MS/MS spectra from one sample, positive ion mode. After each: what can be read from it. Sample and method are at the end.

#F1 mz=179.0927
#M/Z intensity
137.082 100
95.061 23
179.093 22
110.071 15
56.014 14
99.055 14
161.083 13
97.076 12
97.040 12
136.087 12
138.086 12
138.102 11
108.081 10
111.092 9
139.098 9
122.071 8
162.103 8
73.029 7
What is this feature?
Ion C8H11N4O+, likely [M+H]+ of C8H10N4O; structure open. Retention time: 7.6 min.
Annotated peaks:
  56.014: C2H2NO+
  95.061: C5H7N2+ (loss of C3H4N2O)
  97.040: C4H5N2O+ (loss of C4H6N2)
  97.076: C5H9N2+ (loss of C3H2N2O)
  99.055: C4H7N2O+ (loss of C4H4N2)
  108.081: C7H10N+ (loss of CHN3O)
  110.071: C5H8N3+ (loss of C3H3NO)
  111.092: C6H11N2+ (loss of C2N2O)
  122.071: C6H8N3+ (loss of C2H3NO)
  136.087: C7H10N3+ (loss of HNCO)
  137.082: C6H9N4+ (loss of C2H2O)
  161.083: C8H9N4+ (loss of H2O)
  179.093: C8H11N4O+ (precursor)

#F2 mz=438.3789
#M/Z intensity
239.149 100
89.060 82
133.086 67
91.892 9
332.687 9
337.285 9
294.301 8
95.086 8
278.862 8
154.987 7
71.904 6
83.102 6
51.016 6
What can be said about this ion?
Ion C23H52NO6+, likely [M+NH4]+ of C23H48O6; structure open. Retention time: 7.7 min.
Annotated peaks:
  95.086: C7H11+
  239.149: C10H23O6+
Candidates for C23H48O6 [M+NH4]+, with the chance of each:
  2-[2-[2-[2-(2-tridecoxyethoxy)ethoxy]ethoxy]ethoxy]ethanol, CCCCCCCCCCCCCOCCOCCOCCOCCOCCO, p=13%
  CCCCCCCCCCCC(C)OCCOCCOCCOCCOCCO (in silico), p=8%
  CCCCCCCC(CCCCC)OCCOCCOCCOCCOCCO, p=3%
  something else, p=76%

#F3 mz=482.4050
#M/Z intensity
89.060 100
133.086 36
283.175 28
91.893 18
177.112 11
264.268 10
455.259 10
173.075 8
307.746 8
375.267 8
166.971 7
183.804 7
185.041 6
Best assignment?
Ion C25H56NO7+, likely [M+NH4]+ of C25H52O7; structure open. Retention time: 7.7 min.
Annotated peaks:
  264.268: C18H34N+
  283.175: C12H27O7+
Candidates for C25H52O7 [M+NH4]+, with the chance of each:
  CCCCCCCCCCCCCOCCOCCOCCOCCOCCOCCO, p=28%
  CCCCCCCCCCCC(C)OCCOCCOCCOCCOCCOCCO (in silico), p=6%
  something else, p=66%

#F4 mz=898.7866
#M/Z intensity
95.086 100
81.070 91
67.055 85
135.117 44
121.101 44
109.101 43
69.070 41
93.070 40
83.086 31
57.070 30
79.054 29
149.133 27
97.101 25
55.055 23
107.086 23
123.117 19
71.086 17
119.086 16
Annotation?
Ion C57H104NO6+, likely [M+NH4]+ of C57H100O6; structure open. Retention time: 7.8 min.
Annotated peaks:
  55.055: C4H7+
  57.070: C4H9+
  67.055: C5H7+
  69.070: C5H9+
  71.086: C5H11+
  79.054: C6H7+
  81.070: C6H9+
  83.086: C6H11+
  93.070: C7H9+
  95.086: C7H11+
  97.101: C7H13+
  107.086: C8H11+
  109.101: C8H13+
  119.086: C9H11+
  121.101: C9H13+
  123.117: C9H15+
  135.117: C10H15+
  149.133: C11H17+

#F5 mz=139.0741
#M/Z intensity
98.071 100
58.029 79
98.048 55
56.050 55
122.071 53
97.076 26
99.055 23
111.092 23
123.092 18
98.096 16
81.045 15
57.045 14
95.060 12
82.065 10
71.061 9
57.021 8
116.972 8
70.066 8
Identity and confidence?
Fragments with one fitting formula: 122.071 C6H8N3+, 99.055 C4H7N2O+, 98.071 C4H8N3+, 97.076 C5H9N2+, 95.060 C5H7N2+, 82.065 C5H8N+, 81.045 C4H5N2+, 71.061 C3H7N2+, 70.066 C4H8N+. Retention time: 7.8 min.

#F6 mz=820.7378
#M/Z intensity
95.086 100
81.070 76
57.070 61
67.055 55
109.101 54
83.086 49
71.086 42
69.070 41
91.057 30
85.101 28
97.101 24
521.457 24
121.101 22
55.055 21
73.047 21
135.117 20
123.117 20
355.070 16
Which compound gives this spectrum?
Ion C51H98NO6+, likely [M+NH4]+ of C51H94O6; structure open. Retention time: 7.8 min.
Annotated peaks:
  55.055: C4H7+
  57.070: C4H9+
  67.055: C5H7+
  69.070: C5H9+
  71.086: C5H11+
  81.070: C6H9+
  83.086: C6H11+
  85.101: C6H13+
  95.086: C7H11+
  97.101: C7H13+
  109.101: C8H13+
  121.101: C9H13+
  123.117: C9H15+
  135.117: C10H15+
  521.457: C33H61O4+

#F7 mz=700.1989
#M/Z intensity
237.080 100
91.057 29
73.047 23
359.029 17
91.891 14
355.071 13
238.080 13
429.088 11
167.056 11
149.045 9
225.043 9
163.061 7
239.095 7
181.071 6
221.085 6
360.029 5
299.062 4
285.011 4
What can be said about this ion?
Likely siloxane background ion. Retention time: 7.9 min.

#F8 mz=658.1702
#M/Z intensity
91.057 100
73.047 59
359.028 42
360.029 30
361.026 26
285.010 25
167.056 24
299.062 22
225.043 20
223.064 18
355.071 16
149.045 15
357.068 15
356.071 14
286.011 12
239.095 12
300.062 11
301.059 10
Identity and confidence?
Likely siloxane background ion. Retention time: 8.0 min.

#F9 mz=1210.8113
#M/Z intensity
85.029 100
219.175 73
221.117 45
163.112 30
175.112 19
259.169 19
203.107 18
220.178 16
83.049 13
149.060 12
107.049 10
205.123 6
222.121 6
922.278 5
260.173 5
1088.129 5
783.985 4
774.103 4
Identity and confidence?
Fragments with one fitting formula: 163.112 C11H15O+, 107.049 C7H7O+, 85.029 C4H5O2+, 83.049 C5H7O+. Retention time: 8.0 min.

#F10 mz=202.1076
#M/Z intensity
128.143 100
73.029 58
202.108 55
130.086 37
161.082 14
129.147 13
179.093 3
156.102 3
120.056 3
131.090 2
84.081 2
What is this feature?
Composition C9H16NO4+; not identified further. Retention time: 8.0 min.

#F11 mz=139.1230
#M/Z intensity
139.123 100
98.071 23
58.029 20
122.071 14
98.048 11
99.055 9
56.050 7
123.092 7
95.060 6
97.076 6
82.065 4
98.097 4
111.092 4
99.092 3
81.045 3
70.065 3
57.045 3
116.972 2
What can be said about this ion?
Best ion formula, uncertain: C8H15N2+. This scan alone may not settle the call. Retention time: 8.0 min.

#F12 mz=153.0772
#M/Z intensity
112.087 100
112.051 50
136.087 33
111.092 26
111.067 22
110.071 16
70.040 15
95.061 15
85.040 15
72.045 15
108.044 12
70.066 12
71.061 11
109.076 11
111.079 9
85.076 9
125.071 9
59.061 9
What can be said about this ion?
Best ion formula, uncertain: C6H9N4O+. Retention time: 8.0 min.

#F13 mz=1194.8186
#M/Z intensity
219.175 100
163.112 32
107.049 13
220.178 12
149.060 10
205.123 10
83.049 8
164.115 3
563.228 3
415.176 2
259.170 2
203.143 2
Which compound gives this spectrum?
[M+NH4]+ of C73H108O12; a weak lead is Antioxidant 1010, CC(C)(C)c1cc(CCC(=O)OCC(COC(=O)CCc2cc(C(C)(C)C)c(O)c(C(C)(C)C)c2)(COC(=O)CCc2cc(C(C)(C)C)c(O)c(C(C)(C)C)c2)COC(=O)CCc2cc(C(C)(C)C)c(O)c(C(C)(C)C)c2)cc(C(C)(C)C)c1O or something close to it. Retention time: 8.1 min.
Annotated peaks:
  83.049: C5H7O+
  107.049: C7H7O+
  149.060: C9H9O2+
  163.112: C11H15O+
  205.123: C13H17O2+
  219.175: C15H23O+
Candidates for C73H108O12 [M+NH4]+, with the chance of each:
  Antioxidant 1010, CC(C)(C)c1cc(CCC(=O)OCC(COC(=O)CCc2cc(C(C)(C)C)c(O)c(C(C)(C)C)c2)(COC(=O)CCc2cc(C(C)(C)C)c(O)c(C(C)(C)C)c2)COC(=O)CCc2cc(C(C)(C)C)c(O)c(C(C)(C)C)c2)cc(C(C)(C)C)c1O, p=46%
  something else, p=54%

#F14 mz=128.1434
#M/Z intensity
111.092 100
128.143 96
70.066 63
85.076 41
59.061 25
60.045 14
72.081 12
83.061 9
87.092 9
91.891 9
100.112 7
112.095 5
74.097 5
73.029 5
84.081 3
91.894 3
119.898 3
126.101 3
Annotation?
Ion C8H18N+, likely [M+H]+ of C8H17N; structure open. Retention time: 8.1 min.

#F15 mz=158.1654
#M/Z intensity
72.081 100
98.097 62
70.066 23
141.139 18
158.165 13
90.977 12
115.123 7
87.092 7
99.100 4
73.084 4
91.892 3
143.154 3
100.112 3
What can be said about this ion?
Tentatively 1,4,7-Triazacycloundecane, C1CCNCCNCCNC1 (C8H19N3, [M+H]+). Likely class: Organonitrogen compounds. Retention time: 8.2 min.
Annotated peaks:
  70.066: C4H8N+ (loss of C4H12N2)
  72.081: C4H10N+ (loss of C4H10N2)
  87.092: C4H11N2+ (loss of C4H9N)
  98.097: C6H12N+ (loss of C2H8N2)
  115.123: C6H15N2+ (loss of C2H5N)
  141.139: C8H17N2+ (loss of NH3)
  158.165: C8H20N3+ (precursor)
Candidates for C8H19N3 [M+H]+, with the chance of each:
  1,4,7-Triazacycloundecane, C1CCNCCNCCNC1, p=50%
  1,4,8-triazacycloundecane, C1CNCCCNCCNC1, p=5%
  something else, p=45%

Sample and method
Species: Homo sapiens
Mass spectrometer: Q Exactive
Material: human milk
